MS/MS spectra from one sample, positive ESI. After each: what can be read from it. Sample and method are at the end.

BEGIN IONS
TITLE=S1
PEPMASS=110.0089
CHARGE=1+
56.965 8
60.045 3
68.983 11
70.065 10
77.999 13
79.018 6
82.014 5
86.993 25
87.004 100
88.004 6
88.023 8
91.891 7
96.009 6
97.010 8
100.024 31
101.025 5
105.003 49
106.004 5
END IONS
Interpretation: Likely magnesium adduct ion: MgC3H4NO2+. Confidence 0.94. Retention 161 s.

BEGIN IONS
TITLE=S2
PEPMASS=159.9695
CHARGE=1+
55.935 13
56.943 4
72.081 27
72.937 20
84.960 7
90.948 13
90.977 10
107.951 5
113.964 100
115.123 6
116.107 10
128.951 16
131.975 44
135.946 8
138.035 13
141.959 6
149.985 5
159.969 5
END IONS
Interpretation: Likely inorganic or metal-containing ion. Confidence 0.80. Retention 170 s.

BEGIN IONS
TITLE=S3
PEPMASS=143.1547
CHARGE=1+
56.965 2
72.081 12 C4H10N+
79.018 2
84.960 100
85.076 6 C4H9N2+
86.097 2
100.112 49 C6H14N+
101.116 3
102.970 14
114.115 62
115.119 4
116.972 2
120.024 6
120.981 5
121.966 4
122.019 2
125.987 2
143.155 8 C8H19N2+ precursor
END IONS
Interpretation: Ion C8H19N2+, likely [M+H]+ of C8H18N2; structure open. Confidence 0.75. Retention 156 s.

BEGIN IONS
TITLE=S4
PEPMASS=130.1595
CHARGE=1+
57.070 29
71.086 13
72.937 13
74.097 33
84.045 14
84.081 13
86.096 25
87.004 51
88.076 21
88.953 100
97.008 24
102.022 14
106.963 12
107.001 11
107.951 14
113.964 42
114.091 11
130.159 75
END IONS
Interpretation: Ion formula probably C8H20N+. This scan alone may not settle the call. Some main peaks are unassigned, so the spectrum may be mixed. Retention 167 s.

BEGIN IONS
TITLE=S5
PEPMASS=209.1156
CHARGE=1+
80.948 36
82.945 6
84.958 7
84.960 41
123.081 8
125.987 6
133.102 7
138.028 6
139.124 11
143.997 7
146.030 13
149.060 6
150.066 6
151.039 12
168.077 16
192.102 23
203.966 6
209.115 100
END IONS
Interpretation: Ion formula probably C10H18NaO3+. The call may need more than this one scan. Some main peaks are unassigned, so the spectrum may be mixed. Retention 155 s.

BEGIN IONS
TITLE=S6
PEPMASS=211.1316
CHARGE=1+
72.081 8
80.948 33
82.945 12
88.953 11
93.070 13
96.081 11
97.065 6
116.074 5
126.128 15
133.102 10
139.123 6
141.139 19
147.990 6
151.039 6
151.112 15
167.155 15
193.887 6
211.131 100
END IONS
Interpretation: Ion formula probably C10H20NaO3+. This scan alone may not settle the call. Retention 166 s.

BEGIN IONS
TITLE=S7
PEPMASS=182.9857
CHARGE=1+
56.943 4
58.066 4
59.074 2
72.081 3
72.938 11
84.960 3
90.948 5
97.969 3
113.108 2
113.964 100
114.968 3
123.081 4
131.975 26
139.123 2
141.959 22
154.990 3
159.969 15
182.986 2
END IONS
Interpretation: Likely inorganic or metal-containing ion. Confidence 0.80. Retention 154 s.

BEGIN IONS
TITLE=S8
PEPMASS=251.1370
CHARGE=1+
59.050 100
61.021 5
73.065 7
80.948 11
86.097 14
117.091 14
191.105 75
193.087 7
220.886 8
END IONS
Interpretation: Fragments with one fitting formula: 117.091 C6H13O2+, 86.097 C5H12N+, 73.065 C4H9O+, 59.050 C3H7O+. Ranked ion formulas (unconfirmed): C11H20N2NaO3+ (score 0.09, explains 72%). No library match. Retention 163 s.

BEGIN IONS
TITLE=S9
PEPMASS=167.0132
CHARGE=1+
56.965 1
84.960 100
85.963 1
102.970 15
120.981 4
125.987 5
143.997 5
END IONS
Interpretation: Likely inorganic or metal-containing ion. Confidence 0.80. Retention 154 s.

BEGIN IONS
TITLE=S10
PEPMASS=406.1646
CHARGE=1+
62.063 1
64.065 1
91.892 2
166.062 5 C7H8N3O2+
176.082 3
182.057 35 C7H8N3O3+
183.061 2
183.844 2
192.077 3
194.093 8 C9H12N3O2+
210.088 100 C9H12N3O3+
211.091 9
217.128 2
223.213 2
229.825 2
248.207 2
390.168 2
406.165 70 C19H25ClN5O3+ precursor
END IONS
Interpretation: Ion formula probably C19H25ClN5O3+. Confidence 0.57. Retention 169 s.

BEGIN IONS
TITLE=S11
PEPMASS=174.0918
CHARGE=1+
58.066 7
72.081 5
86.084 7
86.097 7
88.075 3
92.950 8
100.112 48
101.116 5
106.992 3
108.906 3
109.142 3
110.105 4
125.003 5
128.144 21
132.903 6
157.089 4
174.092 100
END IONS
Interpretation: Ion formula probably C11H12NO+. This scan alone may not settle the call. Retention 169 s.

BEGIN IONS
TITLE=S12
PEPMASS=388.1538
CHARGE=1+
66.971 2
69.079 2
89.060 3
115.097 2
126.128 2
133.066 2
148.051 28 C7H6N3O+
148.087 5 C8H10N3+
149.054 4
164.898 2
176.082 100 C9H10N3O+
177.086 9
194.177 2
197.782 2
311.045 2
388.154 48 C19H23ClN5O2+ precursor
END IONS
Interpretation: [M+H]+ of C19H22ClN5O2; best candidate, uncertain: 4'-hydroxytrazodone, O=c1n(CCCN2CCN(c3ccc(O)c(Cl)c3)CC2)nc2ccccn12. Likely class: Diazinanes. Confidence 0.62. Retention 157 s.
Structure candidates for C19H22ClN5O2 [M+H]+, most likely first: 0.62 4'-hydroxytrazodone, O=c1n(CCCN2CCN(c3ccc(O)c(Cl)c3)CC2)nc2ccccn12; 0.04 O=c1n(CCC[N+]2([O-])CCN(c3cccc(Cl)c3)CC2)nc2ccccn12; 0.34 none of these

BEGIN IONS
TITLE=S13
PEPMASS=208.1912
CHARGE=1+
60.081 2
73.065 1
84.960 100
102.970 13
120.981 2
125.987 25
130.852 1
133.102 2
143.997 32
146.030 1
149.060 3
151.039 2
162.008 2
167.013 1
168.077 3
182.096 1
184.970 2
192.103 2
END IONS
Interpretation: Ion formula probably C10H26NO3+. The call may need more than this one scan. Some main peaks are unassigned, so the spectrum may be mixed. Retention 171 s.

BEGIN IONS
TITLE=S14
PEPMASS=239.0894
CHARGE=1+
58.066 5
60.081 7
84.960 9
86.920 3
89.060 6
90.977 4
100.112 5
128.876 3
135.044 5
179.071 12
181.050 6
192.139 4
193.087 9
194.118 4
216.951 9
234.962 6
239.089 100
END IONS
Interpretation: Composition C10H16NaO5+; not identified further. This ion alone may not settle the call. Retention 164 s.

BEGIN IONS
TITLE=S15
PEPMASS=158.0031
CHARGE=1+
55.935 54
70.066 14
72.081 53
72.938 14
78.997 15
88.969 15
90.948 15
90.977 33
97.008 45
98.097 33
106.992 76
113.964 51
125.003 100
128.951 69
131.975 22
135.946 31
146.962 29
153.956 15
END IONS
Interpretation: Likely inorganic or metal-containing ion. This scan alone may not settle the call. Confidence 0.78. Retention 158 s.

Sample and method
Organism or sample type: Homo sapiens
MS platform: Q Exactive
Sample: material: serum
Study: U19 T1000 Serum Untargeted Metabolomics
